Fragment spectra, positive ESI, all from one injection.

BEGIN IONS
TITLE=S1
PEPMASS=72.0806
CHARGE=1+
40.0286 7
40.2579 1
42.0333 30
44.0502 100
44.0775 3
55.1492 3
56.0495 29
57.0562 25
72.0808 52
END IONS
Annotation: Best ion formula, uncertain: C4H10N+. Confidence 0.64.
Peaks:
42.0333 = C2H4N+ loss of C2H6
44.0502 = C2H6N+ loss of C2H4
56.0495 = C3H6N+ loss of CH4
72.0808 = C4H10N+ precursor

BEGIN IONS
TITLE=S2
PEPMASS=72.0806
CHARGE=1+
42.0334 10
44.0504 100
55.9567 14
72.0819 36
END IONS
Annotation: Best ion formula, uncertain: C4H10N+. Confidence 0.59.
Peaks:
42.0334 = C2H4N+ loss of C2H6
44.0504 = C2H6N+ loss of C2H4
72.0819 = C4H10N+ precursor

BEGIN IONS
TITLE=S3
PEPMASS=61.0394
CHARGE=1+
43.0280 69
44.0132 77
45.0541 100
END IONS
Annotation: Ion CH5N2O+, likely [M+H]+ of CH4N2O; structure open. Confidence 0.74.
Peaks:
44.0132 = CH2NO+ loss of NH3
Structure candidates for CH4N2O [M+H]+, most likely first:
30% Urea, NC(N)=O
8% Formylhydrazine, NNC=O
4% imino-methyl-oxidoazanium, C[N+](=N)[O-]
58% not listed

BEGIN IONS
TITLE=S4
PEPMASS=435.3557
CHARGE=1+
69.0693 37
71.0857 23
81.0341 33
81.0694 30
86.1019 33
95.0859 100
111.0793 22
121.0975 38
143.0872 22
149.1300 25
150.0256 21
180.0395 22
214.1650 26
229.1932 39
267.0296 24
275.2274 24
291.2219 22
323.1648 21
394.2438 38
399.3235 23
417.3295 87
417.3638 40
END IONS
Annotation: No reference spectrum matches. No confident formula. Small ions: 95.0859 C7H11+, 81.0694 C6H9+, 81.0341 C5H5O+, 71.0857 C5H11+, 69.0693 C5H9+.

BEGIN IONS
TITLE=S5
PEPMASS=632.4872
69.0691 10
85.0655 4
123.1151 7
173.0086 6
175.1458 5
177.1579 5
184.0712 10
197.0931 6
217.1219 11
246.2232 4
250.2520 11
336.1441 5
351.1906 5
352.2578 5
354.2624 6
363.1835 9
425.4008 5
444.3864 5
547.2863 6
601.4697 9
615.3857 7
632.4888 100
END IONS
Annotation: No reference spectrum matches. No confident formula. Small ions: 85.0655 C5H9O+, 69.0691 C5H9+.

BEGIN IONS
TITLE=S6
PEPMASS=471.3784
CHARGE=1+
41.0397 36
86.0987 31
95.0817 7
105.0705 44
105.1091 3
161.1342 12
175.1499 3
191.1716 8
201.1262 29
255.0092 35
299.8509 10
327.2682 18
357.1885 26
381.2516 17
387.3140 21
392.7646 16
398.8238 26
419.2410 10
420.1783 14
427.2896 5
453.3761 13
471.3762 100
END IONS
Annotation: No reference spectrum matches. No confident formula. Small ions: 105.0705 C8H9+, 41.0397 C3H5+.

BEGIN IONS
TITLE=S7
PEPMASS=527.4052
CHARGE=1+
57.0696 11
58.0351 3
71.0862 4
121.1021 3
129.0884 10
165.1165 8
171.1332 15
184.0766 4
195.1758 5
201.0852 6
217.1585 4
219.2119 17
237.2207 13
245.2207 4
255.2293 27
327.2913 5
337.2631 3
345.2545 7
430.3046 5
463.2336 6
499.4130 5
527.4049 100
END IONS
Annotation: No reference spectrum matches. No confident formula. Small ions: 121.1021 C9H13+, 71.0862 C5H11+, 57.0696 C4H9+.

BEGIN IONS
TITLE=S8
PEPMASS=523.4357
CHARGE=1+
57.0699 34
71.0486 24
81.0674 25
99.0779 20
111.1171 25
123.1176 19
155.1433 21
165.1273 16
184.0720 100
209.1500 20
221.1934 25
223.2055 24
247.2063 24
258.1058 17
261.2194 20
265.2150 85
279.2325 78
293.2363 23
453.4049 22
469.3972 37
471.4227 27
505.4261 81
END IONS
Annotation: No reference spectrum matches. No confident formula. Precursor loses H2O to 505.4261. Small ions: 123.1176 C9H15+, 111.1171 C8H15+, 57.0699 C4H9+.

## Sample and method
Source: Homo sapiens
Mass spectrometer: 6545 Q-TOF LC/MS
Study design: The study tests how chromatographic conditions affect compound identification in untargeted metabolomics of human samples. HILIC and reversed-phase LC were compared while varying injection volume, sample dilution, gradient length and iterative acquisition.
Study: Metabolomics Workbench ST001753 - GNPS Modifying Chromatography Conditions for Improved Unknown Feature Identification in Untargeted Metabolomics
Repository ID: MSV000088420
